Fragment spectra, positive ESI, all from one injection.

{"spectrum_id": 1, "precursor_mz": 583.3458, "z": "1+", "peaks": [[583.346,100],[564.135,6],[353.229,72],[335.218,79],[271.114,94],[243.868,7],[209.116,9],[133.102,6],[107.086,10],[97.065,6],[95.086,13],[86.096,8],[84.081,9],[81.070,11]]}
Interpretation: Small ions: 107.086 C8H11+, 97.065 C6H9O+, 95.086 C7H11+, 86.096 C5H12N+, 84.081 C5H10N+, 81.070 C6H9+. RT = 4.9 min

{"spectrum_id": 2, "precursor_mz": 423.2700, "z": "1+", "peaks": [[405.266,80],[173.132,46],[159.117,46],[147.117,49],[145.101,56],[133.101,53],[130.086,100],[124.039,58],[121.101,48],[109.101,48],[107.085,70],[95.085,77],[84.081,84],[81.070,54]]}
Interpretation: Small ions: 173.132 C13H17+, 159.117 C12H15+, 147.117 C11H15+, 145.101 C11H13+, 133.101 C10H13+, 130.086 C6H12NO2+, 124.039 C6H6NO2+, 121.101 C9H13+, 109.101 C8H13+, 107.085 C8H11+, 95.085 C7H11+, 84.081 C5H10N+, 81.070 C6H9+. Often a marker: 84.081 (lysine or pipecolate immonium); isomers are possible. RT = 4.9 min

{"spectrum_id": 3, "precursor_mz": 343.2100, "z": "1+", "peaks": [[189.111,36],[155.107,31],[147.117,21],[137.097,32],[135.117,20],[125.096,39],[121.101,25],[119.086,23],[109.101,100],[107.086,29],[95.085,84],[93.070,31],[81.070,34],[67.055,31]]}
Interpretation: Ion C18H31O6+, likely [M+H]+ of C18H30O6; structure open. (p = 0.84). RT = 4.9 min.
Peak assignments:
- 67.055 C5H7+
- 81.070 C6H9+
- 93.070 C7H9+
- 95.085 C7H11+
- 107.086 C8H11+
- 109.101 C8H13+
- 119.086 C9H11+
- 121.101 C9H13+
- 125.096 C8H13O+
- 135.117 C10H15+
- 137.097 C9H13O+
- 147.117 C11H15+
- 155.107 C9H15O2+
- 189.111 C9H17O4+

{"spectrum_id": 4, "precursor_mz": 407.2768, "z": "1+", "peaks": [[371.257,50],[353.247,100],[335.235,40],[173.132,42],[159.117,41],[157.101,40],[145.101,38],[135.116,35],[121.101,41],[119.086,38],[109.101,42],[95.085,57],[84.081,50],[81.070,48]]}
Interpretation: Small ions: 173.132 C13H17+, 159.117 C12H15+, 157.101 C12H13+, 145.101 C11H13+, 135.116 C10H15+, 121.101 C9H13+, 119.086 C9H11+, 109.101 C8H13+, 95.085 C7H11+, 84.081 C5H10N+, 81.070 C6H9+. Often a marker: 84.081 (lysine or pipecolate immonium); isomers are possible. RT = 4.9 min

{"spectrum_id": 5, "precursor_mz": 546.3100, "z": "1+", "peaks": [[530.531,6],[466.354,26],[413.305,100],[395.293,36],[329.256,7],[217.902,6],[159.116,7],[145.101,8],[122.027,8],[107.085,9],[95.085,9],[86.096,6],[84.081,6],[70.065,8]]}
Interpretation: The ion is C27H48NO8S+. RT = 4.9 min

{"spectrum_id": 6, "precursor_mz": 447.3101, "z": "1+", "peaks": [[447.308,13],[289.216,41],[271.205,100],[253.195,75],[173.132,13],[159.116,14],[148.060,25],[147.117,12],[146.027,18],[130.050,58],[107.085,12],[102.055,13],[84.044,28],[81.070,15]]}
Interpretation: Ion C27H43O5+, likely [M+H]+ of C27H42O5; structure open. Likely class: Steroids and steroid derivatives. (p = 0.86). RT = 4.9 min.
Peak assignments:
- 81.070 C6H9+
- 107.085 C8H11+
- 147.117 C11H15+
- 159.116 C12H15+
- 173.132 C13H17+
- 253.195 C19H25+
- 271.205 C19H27O+
- 289.216 C19H29O2+
- 447.308 C27H43O5+ (precursor)

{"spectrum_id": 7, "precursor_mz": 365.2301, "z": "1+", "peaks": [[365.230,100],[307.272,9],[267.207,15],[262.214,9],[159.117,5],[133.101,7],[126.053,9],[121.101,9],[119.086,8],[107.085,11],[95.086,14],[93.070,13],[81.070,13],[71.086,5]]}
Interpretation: Small ions: 159.117 C12H15+, 133.101 C10H13+, 121.101 C9H13+, 119.086 C9H11+, 107.085 C8H11+, 95.086 C7H11+, 93.070 C7H9+, 81.070 C6H9+, 71.086 C5H11+. RT = 4.9 min

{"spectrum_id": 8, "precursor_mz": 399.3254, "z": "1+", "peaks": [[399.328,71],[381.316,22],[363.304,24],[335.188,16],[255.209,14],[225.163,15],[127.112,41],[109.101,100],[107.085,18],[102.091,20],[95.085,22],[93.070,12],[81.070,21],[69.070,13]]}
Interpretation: Neutral losses: 2 H2O to 363.304. Small ions: 127.112 C8H15O+, 109.101 C8H13+, 107.085 C8H11+, 102.091 C5H12NO+, 95.085 C7H11+, 93.070 C7H9+, 81.070 C6H9+, 69.070 C5H9+. RT = 4.9 min

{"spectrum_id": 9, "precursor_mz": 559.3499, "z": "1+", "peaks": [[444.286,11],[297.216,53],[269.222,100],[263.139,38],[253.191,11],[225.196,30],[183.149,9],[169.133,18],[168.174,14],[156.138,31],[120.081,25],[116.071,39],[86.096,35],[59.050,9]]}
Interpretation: Tentative composition C28H52N2O7P+. Another ion of the same compound would help confirm this. (p = 0.56). RT = 4.9 min.
Peak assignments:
- 59.050 C3H7O+
- 86.096 C5H12N+
- 116.071 C5H10NO2+
- 120.081 C8H10N+
- 156.138 C9H18NO+
- 168.174 C11H22N+
- 169.133 C9H17N2O+
- 183.149 C10H19N2O+
- 225.196 C13H25N2O+
- 253.191 C14H25N2O2+
- 263.139 C14H19N2O3+
- 269.222 C15H29N2O2+
- 297.216 C16H29N2O3+
- 444.286 C23H43NO5P+

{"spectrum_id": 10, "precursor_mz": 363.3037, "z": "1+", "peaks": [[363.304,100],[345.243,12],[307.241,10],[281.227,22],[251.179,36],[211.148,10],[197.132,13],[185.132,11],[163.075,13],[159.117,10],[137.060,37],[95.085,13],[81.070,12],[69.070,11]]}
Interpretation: Neutral losses: C4H8 to 307.241. Small ions: 159.117 C12H15+, 137.060 C8H9O2+, 95.085 C7H11+, 81.070 C6H9+, 69.070 C5H9+. RT = 4.9 min

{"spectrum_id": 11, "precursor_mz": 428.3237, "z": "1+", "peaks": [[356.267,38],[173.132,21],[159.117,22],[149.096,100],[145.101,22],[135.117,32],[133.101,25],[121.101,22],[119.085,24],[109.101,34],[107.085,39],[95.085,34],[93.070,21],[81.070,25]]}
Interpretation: Tentative composition C28H43O3+. The selected precursor is its M+1 isotope peak. (p = 0.87). RT = 4.9 min

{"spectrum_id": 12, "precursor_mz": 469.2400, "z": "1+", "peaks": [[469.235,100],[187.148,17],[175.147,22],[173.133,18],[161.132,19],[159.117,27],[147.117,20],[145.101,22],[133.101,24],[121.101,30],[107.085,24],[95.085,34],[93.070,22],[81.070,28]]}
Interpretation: Small ions: 173.133 C13H17+, 161.132 C12H17+, 159.117 C12H15+, 147.117 C11H15+, 145.101 C11H13+, 133.101 C10H13+, 121.101 C9H13+, 107.085 C8H11+, 95.085 C7H11+, 93.070 C7H9+, 81.070 C6H9+. Candidate ion formulas, none certain: C22H38NaO9+, score 0.28. RT = 5.0 min

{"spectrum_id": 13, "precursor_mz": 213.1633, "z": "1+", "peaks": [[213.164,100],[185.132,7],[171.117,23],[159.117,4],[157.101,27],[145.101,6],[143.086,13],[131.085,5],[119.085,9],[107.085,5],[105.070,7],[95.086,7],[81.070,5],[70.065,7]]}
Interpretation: Neutral losses: C2H4 to 185.132, C3H6 to 171.117, C4H8 to 157.101, C5H8 to 145.101. Small ions: 171.117 C13H15+, 159.117 C12H15+, 157.101 C12H13+, 145.101 C11H13+, 143.086 C11H11+, 131.085 C10H11+, 119.085 C9H11+, 107.085 C8H11+, 105.070 C8H9+, 95.086 C7H11+, 81.070 C6H9+. RT = 5.0 min

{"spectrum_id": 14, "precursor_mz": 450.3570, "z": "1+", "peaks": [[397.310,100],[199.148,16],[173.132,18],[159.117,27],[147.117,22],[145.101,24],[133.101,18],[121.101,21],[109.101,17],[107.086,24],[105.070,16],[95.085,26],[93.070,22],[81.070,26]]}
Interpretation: Ion C27H48NO4+, likely [M+NH4]+ of C27H44O4; structure open. Likely class: Steroids and steroid derivatives. (p = 0.85). RT = 5.0 min.
Structure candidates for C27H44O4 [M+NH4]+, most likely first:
- 3beta,7alpha-Dihydroxy-5-cholestenoate, CC(CCCC(C)C1CCC2C3C(O)C=C4CC(O)CCC4(C)C3CCC12C)C(=O)O (0.17)
- CC(CCCC(C)C1CCC2C3=CCC4CC(O)CCC4(C)C3CC(O)C21C)C(=O)O (in silico) (0.03)
- something else (0.80)
Peak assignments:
- 81.070 C6H9+
- 93.070 C7H9+
- 95.085 C7H11+
- 105.070 C8H9+
- 107.086 C8H11+
- 109.101 C8H13+
- 121.101 C9H13+
- 133.101 C10H13+
- 145.101 C11H13+
- 147.117 C11H15+
- 159.117 C12H15+
- 173.132 C13H17+
- 199.148 C15H19+
- 397.310 C27H41O2+ loss of 2 H2O + NH3

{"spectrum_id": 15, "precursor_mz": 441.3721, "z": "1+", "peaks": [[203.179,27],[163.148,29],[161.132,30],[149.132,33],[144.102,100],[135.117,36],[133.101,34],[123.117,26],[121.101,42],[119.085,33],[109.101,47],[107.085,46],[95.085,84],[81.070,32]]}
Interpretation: The ion is C30H49O2+. Likely class: Prenol lipids. (p = 1.00). RT = 5.0 min.
Peak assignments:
- 81.070 C6H9+
- 95.085 C7H11+
- 107.085 C8H11+
- 109.101 C8H13+
- 119.085 C9H11+
- 121.101 C9H13+
- 123.117 C9H15+
- 133.101 C10H13+
- 135.117 C10H15+
- 149.132 C11H17+
- 161.132 C12H17+
- 163.148 C12H19+
- 203.179 C15H23+

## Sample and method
Organism: Mus musculus
Acquired on: Q Exactive
Run details: material: stool; latitude and longitude as deposited: 42.06 N, 87.67 W; strain: C57BL/6N; method: C18 reverse phase, positive mode, Q Exactive; sleep: ad libitum; treatment: MV; time: post stress; extract: methanol-water (1:1)
Data set: ONR Primary - Stool
Accession: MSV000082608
